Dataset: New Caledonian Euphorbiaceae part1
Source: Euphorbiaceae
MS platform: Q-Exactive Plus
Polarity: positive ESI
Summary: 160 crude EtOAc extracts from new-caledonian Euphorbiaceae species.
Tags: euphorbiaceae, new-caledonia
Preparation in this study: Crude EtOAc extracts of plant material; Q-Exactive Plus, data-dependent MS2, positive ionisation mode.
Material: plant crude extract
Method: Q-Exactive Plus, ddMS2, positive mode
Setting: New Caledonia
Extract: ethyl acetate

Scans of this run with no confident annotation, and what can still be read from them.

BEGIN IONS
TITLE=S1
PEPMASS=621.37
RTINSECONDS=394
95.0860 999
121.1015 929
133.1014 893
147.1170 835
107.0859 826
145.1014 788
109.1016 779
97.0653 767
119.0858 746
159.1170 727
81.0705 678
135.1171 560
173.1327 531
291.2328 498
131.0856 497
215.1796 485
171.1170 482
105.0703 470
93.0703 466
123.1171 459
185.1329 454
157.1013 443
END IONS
Small ions: 173.1327 C13H17+, 131.0856 C10H11+, 119.0858 C9H11+, 109.1016 C8H13+, 107.0859 C8H11+, 97.0653 C6H9O+, 95.0860 C7H11+, 81.0705 C6H9+.

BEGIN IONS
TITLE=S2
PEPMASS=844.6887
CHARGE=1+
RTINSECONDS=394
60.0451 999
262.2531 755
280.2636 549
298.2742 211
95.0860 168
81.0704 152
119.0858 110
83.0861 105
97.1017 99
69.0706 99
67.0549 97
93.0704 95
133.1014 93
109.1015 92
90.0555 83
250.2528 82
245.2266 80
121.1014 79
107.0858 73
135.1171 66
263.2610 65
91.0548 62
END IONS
Small ions: 119.0858 C9H11+, 97.1017 C7H13+, 95.0860 C7H11+, 83.0861 C6H11+, 81.0704 C6H9+, 69.0706 C5H9+, 67.0549 C5H7+, 60.0451 C2H6NO+.

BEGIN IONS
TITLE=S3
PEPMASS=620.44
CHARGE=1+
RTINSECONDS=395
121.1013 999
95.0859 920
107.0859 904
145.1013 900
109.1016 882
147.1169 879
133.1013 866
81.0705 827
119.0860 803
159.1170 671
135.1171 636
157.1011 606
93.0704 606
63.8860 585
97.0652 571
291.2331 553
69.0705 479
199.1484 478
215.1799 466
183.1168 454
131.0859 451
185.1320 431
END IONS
Small ions: 157.1011 C12H13+, 119.0860 C9H11+, 109.1016 C8H13+, 107.0859 C8H11+, 97.0652 C6H9O+, 95.0859 C7H11+, 93.0704 C7H9+, 81.0705 C6H9+.

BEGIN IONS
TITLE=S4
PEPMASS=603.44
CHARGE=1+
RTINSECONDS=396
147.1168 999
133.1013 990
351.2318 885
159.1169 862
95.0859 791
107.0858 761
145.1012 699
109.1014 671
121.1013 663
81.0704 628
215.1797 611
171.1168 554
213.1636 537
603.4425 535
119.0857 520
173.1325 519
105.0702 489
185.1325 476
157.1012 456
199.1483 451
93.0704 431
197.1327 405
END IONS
Small ions: 173.1325 C13H17+, 171.1168 C13H15+, 119.0857 C9H11+, 109.1014 C8H13+, 107.0858 C8H11+, 105.0702 C8H9+, 95.0859 C7H11+, 81.0704 C6H9+.

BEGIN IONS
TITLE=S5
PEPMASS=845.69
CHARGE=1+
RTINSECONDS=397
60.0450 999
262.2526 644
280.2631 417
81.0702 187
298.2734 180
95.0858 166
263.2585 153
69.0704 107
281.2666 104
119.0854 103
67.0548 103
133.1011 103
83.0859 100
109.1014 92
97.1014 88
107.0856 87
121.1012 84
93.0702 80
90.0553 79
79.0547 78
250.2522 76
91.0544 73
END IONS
A weak lead: HexCer 42:1;O4, C48H93NO10, [M+H]+. What was isolated is the M+1 isotope of that ion.

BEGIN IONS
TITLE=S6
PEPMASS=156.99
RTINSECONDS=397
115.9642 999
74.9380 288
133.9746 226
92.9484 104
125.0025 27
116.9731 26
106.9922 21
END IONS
Reads as inorganic or metal-containing ion.

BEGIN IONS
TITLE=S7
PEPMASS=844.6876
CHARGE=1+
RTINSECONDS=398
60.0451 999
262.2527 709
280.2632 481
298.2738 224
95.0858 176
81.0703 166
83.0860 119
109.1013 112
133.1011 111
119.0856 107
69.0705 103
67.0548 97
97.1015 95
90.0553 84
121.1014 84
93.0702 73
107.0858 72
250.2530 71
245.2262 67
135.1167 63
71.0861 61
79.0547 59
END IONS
Small ions: 119.0856 C9H11+, 109.1013 C8H13+, 95.0858 C7H11+, 83.0860 C6H11+, 81.0703 C6H9+, 69.0705 C5H9+, 67.0548 C5H7+, 60.0451 C2H6NO+.

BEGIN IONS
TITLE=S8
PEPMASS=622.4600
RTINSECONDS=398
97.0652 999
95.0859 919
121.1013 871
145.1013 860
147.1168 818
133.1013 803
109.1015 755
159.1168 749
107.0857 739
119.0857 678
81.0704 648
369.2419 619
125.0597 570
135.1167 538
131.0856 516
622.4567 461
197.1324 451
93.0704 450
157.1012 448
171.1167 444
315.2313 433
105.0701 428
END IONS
Small ions: 131.0856 C10H11+, 125.0597 C7H9O2+, 119.0857 C9H11+, 109.1015 C8H13+, 107.0857 C8H11+, 97.0652 C6H9O+, 95.0859 C7H11+, 81.0704 C6H9+.

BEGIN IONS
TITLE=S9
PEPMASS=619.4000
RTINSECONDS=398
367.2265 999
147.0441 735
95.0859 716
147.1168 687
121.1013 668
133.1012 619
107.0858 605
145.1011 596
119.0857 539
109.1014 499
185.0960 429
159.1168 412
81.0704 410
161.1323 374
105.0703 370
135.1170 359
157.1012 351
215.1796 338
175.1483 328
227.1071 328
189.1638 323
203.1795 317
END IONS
Small ions: 161.1323 C12H17+, 157.1012 C12H13+, 119.0857 C9H11+, 109.1014 C8H13+, 107.0858 C8H11+, 105.0703 C8H9+, 95.0859 C7H11+, 81.0704 C6H9+.

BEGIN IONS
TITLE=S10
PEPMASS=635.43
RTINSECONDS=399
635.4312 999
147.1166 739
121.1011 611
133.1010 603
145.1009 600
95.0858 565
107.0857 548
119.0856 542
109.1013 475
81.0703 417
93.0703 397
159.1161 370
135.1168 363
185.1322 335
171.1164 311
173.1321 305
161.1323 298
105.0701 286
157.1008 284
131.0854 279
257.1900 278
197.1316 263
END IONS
Small ions: 173.1321 C13H17+, 171.1164 C13H15+, 119.0856 C9H11+, 109.1013 C8H13+, 107.0857 C8H11+, 95.0858 C7H11+, 93.0703 C7H9+, 81.0703 C6H9+.

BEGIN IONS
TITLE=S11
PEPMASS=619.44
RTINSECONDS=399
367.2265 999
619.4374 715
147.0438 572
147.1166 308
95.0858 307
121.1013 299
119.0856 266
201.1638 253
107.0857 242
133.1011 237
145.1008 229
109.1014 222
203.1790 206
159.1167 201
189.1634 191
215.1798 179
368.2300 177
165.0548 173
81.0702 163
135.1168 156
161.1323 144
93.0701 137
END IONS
Small ions: 161.1323 C12H17+, 119.0856 C9H11+, 109.1014 C8H13+, 107.0857 C8H11+, 95.0858 C7H11+, 93.0701 C7H9+, 81.0702 C6H9+.

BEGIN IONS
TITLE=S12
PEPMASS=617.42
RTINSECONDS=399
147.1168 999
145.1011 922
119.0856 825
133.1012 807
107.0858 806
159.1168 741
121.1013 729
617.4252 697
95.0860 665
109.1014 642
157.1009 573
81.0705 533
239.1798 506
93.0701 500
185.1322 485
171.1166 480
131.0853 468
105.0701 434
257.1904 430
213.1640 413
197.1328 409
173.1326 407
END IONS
Small ions: 171.1166 C13H15+, 157.1009 C12H13+, 119.0856 C9H11+, 109.1014 C8H13+, 107.0858 C8H11+, 95.0860 C7H11+, 93.0701 C7H9+, 81.0705 C6H9+.

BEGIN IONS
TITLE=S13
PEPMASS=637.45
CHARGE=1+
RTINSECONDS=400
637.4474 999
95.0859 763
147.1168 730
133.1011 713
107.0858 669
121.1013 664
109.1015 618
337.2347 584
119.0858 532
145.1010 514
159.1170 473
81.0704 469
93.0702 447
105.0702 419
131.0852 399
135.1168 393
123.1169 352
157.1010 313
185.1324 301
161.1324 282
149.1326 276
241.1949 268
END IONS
Small ions: 131.0852 C10H11+, 119.0858 C9H11+, 109.1015 C8H13+, 107.0858 C8H11+, 105.0702 C8H9+, 95.0859 C7H11+, 93.0702 C7H9+, 81.0704 C6H9+.

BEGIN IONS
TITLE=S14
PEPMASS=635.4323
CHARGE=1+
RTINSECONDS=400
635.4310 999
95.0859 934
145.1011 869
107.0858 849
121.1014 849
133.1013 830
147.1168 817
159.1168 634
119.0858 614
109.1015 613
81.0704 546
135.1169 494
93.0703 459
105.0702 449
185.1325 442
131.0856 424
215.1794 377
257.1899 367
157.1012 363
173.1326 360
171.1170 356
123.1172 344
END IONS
Small ions: 131.0856 C10H11+, 119.0858 C9H11+, 109.1015 C8H13+, 107.0858 C8H11+, 105.0702 C8H9+, 95.0859 C7H11+, 93.0703 C7H9+, 81.0704 C6H9+.

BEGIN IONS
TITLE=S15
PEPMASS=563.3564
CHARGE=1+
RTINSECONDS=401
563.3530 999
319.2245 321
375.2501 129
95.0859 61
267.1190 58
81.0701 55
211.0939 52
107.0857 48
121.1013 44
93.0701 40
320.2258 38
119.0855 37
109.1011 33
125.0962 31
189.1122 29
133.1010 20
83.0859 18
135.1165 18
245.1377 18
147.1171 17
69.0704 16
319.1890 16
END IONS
Small ions: 125.0962 C8H13O+, 119.0855 C9H11+, 109.1011 C8H13+, 107.0857 C8H11+, 95.0859 C7H11+, 93.0701 C7H9+, 83.0859 C6H11+, 81.0701 C6H9+.

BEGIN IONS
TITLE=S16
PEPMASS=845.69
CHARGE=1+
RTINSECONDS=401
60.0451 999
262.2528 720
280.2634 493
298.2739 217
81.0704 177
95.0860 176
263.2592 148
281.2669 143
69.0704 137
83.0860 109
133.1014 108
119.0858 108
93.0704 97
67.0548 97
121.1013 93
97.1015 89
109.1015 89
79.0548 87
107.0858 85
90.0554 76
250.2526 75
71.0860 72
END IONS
Probably HexCer 42:1;O4, C48H93NO10, as [M+H]+. What was isolated is the M+1 isotope of that ion.

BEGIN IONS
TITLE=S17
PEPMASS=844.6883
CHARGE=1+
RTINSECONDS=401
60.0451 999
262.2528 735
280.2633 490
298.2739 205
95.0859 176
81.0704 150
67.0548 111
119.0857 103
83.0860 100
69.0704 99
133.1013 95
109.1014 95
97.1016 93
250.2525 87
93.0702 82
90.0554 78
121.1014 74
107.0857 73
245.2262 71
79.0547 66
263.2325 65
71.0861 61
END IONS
Small ions: 119.0857 C9H11+, 109.1014 C8H13+, 95.0859 C7H11+, 83.0860 C6H11+, 81.0704 C6H9+, 69.0704 C5H9+, 67.0548 C5H7+, 60.0451 C2H6NO+.

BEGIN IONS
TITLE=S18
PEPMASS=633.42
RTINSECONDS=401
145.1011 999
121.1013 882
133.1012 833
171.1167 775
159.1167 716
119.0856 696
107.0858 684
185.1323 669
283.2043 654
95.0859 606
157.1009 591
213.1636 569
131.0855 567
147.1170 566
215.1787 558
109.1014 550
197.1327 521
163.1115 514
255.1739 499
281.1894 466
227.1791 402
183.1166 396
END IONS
Small ions: 171.1167 C13H15+, 157.1009 C12H13+, 131.0855 C10H11+, 119.0856 C9H11+, 109.1014 C8H13+, 107.0858 C8H11+, 95.0859 C7H11+.

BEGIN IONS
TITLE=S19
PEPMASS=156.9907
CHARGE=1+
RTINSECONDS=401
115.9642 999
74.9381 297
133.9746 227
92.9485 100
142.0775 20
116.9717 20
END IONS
Reads as inorganic or metal-containing ion.

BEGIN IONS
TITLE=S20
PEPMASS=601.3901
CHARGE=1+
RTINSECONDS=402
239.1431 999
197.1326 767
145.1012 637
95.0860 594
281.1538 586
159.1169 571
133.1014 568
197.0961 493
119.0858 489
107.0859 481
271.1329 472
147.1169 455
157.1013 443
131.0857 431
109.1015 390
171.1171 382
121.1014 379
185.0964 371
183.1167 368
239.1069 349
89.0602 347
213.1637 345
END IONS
Small ions: 171.1171 C13H15+, 157.1013 C12H13+, 131.0857 C10H11+, 119.0858 C9H11+, 109.1015 C8H13+, 107.0859 C8H11+, 95.0860 C7H11+, 89.0602 C4H9O2+. Commonly read as 89.0602 (polyethylene glycol unit), though other structures fit.

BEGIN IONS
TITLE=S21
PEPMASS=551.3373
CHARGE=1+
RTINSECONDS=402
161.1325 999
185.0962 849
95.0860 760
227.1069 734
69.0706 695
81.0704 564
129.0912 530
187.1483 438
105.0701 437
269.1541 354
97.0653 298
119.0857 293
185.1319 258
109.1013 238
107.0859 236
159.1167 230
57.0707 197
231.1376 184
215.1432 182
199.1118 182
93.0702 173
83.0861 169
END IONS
Small ions: 161.1325 C12H17+, 129.0912 C7H13O2+, 119.0857 C9H11+, 105.0701 C8H9+, 97.0653 C6H9O+, 95.0860 C7H11+, 81.0704 C6H9+, 69.0706 C5H9+.

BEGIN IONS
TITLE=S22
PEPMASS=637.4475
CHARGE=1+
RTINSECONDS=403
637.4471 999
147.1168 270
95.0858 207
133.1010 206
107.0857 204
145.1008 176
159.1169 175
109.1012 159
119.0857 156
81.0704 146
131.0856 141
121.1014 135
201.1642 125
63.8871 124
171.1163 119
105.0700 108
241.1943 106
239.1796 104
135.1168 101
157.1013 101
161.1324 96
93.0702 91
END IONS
Small ions: 157.1013 C12H13+, 131.0856 C10H11+, 119.0857 C9H11+, 109.1012 C8H13+, 107.0857 C8H11+, 105.0700 C8H9+, 95.0858 C7H11+, 81.0704 C6H9+.
